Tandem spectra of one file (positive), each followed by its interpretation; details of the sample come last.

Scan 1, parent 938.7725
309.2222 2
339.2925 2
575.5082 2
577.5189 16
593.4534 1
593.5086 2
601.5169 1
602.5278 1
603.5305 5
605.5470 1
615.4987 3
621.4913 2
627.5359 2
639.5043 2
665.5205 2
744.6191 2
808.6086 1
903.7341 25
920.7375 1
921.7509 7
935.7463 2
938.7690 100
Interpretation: Precursor loses NH3 to 921.7509, H2O + NH3 to 903.7341. It comes off at 9.5 min.

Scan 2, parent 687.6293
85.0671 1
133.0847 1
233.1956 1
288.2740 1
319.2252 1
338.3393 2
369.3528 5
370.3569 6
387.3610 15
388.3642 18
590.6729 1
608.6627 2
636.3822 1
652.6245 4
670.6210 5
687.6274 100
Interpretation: Best ion formula, uncertain: C45H83O4+. It comes off at 9.4 min.

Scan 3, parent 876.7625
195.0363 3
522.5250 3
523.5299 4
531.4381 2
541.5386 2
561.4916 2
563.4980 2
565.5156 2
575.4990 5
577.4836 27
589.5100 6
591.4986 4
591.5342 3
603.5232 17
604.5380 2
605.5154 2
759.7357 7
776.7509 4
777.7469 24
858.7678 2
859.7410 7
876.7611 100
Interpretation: Best ion formula, uncertain: C54H102NO7+. Likely class: Glycerolipids. A better scan would help confirm this. It comes off at 9.6 min.
Peak assignments: 522.5250 C34H68NO2+; 531.4381 C34H59O4+; 541.5386 C38H69O+; 561.4916 C36H65O4+; 577.4836 C36H65O5+; 589.5100 C37H67NO4+•; 591.4986 C37H67O5+; 591.5342 C38H71O4+; 605.5154 C38H69O5+; 776.7509 C50H98NO4+; 859.7410 C54H99O7+; 876.7611 precursor

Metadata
Organism or sample type: Homo sapiens
Strain: HepG2
Method: positive mode QTOF
Material: cultured liver cells
Data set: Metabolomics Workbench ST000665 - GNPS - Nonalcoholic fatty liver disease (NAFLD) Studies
